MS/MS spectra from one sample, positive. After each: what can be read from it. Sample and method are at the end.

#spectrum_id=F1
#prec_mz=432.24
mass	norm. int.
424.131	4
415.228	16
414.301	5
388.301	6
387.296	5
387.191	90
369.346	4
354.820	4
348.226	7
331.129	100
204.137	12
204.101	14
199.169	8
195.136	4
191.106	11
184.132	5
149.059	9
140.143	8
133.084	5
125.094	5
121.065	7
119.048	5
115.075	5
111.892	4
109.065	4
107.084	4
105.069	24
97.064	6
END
Fragments with one fitting formula: 140.143 C9H18N+, 121.065 C8H9O+, 105.069 C8H9+. It comes off at 8.9 min.

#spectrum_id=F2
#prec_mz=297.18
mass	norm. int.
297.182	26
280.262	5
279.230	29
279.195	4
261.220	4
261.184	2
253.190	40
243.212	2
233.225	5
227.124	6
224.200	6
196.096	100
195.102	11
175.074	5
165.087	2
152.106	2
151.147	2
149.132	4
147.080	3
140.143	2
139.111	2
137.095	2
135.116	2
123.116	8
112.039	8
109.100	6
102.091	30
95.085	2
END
Fragments with one fitting formula: 123.116 C9H15+, 112.039 C5H6NO2+, 109.100 C8H13+. It comes off at 6.9 min.

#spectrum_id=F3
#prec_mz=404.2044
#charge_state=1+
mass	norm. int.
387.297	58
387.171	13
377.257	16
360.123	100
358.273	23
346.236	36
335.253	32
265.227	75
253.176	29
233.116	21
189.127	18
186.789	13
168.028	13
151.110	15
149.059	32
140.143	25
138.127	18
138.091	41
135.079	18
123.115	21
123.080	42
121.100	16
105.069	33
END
Fragments with one fitting formula: 140.143 C9H18N+, 138.127 C9H16N+, 138.091 C8H12NO+, 123.115 C9H15+, 123.080 C8H11O+, 121.100 C9H13+, 105.069 C8H9+. It comes off at 7.0 min.

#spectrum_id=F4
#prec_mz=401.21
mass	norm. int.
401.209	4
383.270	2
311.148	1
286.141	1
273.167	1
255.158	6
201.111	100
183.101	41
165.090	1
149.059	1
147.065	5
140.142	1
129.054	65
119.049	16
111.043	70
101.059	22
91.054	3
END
The ion at 201.111 would be the monomer if this is a proton-bound dimer. It comes off at 7.3 min.

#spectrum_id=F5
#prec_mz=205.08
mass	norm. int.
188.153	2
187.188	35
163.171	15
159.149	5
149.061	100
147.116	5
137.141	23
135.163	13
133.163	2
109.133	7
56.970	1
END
Not annotated. It comes off at 7.9 min.

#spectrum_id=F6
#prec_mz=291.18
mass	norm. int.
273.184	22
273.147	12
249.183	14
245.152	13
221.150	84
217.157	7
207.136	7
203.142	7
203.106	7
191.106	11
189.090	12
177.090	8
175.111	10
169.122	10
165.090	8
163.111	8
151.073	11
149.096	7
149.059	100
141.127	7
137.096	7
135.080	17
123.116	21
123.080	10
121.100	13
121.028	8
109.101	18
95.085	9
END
Fragments with one fitting formula: 123.116 C9H15+, 109.101 C8H13+, 95.085 C7H11+. It comes off at 8.1 min.

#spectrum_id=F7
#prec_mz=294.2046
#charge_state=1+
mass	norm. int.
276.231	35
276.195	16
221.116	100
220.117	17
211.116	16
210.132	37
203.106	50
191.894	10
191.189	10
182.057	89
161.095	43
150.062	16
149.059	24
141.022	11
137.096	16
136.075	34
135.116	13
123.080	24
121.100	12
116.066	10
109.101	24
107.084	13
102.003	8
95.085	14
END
Fragments with one fitting formula: 137.096 C9H13O+, 135.116 C10H15+, 123.080 C8H11O+, 121.100 C9H13+, 109.101 C8H13+, 107.084 C8H11+, 95.085 C7H11+. It comes off at 9.0 min.

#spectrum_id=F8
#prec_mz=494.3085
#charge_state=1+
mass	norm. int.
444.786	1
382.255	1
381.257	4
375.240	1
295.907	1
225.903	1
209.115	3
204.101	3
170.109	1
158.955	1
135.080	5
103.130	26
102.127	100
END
Fragments with one fitting formula: 102.127 C6H16N+. It comes off at 8.8 min.

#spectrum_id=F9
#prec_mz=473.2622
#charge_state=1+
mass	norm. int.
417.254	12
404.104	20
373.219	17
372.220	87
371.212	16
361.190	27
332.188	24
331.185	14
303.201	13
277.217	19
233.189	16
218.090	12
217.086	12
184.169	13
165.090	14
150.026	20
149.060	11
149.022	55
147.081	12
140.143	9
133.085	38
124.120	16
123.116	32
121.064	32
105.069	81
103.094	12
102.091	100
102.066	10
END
Fragments with one fitting formula: 140.143 C9H18N+, 123.116 C9H15+, 105.069 C8H9+. It comes off at 8.9 min.

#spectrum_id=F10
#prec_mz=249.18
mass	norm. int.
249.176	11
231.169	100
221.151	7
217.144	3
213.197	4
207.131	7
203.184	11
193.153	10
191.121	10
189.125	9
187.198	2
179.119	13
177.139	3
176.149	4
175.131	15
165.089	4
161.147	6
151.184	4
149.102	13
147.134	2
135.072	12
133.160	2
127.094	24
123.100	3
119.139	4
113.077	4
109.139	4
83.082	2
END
No annotation. It comes off at 8.2 min.

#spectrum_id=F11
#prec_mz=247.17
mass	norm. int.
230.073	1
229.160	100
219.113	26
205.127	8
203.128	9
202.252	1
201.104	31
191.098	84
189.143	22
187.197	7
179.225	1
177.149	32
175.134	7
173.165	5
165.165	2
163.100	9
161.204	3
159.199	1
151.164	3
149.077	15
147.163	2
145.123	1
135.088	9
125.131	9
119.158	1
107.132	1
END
Fragments with one fitting formula: 125.131 C9H17+. It comes off at 8.3 min.

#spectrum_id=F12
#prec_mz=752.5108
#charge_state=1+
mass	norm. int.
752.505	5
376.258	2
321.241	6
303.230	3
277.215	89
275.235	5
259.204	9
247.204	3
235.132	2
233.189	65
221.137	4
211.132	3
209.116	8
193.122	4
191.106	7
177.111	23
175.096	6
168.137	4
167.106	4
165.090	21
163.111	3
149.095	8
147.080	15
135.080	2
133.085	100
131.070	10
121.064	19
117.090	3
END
Unknown. It comes off at 8.9 min.

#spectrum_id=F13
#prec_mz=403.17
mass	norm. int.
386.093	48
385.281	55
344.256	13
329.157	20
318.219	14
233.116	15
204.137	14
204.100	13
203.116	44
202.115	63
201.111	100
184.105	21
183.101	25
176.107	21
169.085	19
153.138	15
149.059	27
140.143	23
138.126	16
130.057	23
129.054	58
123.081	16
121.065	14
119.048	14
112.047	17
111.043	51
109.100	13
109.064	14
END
Fragments with one fitting formula: 153.138 C9H17N2+, 140.143 C9H18N+, 138.126 C9H16N+, 123.081 C8H11O+, 121.065 C8H9O+, 109.100 C8H13+. It comes off at 6.9 min.

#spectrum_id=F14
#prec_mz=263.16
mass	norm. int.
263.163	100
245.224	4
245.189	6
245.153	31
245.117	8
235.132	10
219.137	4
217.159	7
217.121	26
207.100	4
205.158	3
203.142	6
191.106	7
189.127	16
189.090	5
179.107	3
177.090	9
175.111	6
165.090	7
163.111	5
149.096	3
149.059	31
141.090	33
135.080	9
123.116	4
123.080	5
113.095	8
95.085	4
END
Fragments with one fitting formula: 123.116 C9H15+, 95.085 C7H11+. It comes off at 7.8 min.

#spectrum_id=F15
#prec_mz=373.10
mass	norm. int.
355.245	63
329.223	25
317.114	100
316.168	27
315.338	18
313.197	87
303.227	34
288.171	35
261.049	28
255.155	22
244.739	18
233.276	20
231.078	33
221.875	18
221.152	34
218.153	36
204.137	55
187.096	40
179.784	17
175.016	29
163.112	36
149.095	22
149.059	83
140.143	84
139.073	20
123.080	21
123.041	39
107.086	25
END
Fragments with one fitting formula: 163.112 C11H15O+, 140.143 C9H18N+, 107.086 C8H11+. It comes off at 8.2 min.

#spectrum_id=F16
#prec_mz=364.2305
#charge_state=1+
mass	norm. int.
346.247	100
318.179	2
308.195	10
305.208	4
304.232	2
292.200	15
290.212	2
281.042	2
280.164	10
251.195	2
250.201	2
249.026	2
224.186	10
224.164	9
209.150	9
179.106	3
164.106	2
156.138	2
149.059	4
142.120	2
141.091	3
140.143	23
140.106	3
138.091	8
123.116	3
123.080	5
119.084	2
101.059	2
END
Fragments with one fitting formula: 140.143 C9H18N+, 138.091 C8H12NO+. It comes off at 6.7 min.

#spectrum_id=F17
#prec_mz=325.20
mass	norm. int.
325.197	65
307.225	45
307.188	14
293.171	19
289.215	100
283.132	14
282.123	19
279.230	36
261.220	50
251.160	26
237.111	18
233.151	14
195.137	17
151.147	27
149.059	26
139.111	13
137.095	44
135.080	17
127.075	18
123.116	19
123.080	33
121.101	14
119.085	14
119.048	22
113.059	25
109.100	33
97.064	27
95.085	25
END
Fragments with one fitting formula: 151.147 C11H19+, 123.116 C9H15+, 121.101 C9H13+, 119.085 C9H11+, 109.100 C8H13+, 95.085 C7H11+. It comes off at 6.9 min.

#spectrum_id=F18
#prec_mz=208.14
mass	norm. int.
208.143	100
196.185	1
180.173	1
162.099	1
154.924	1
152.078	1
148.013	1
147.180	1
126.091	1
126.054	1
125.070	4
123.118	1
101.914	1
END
Unknown. It comes off at 8.3 min.

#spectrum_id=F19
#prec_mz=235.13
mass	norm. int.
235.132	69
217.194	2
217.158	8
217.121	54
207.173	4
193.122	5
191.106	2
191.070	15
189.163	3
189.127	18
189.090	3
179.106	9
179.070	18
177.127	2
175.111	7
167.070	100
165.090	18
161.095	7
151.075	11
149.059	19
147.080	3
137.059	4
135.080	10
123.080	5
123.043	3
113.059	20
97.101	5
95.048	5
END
Unknown. It comes off at 7.7 min.

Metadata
Organism: Homo sapiens
Mass spectrometer: LTQ Orbitrap Velos
Extract: MPLEx chloroform phase (lipids)
Method: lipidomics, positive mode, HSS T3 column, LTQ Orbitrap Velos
Treatment: icMERS-CoV infection
Material: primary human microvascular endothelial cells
Time: 48 h
Dataset: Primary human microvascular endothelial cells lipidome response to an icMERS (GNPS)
Tags: omics, lipidomics, MERS-CoV
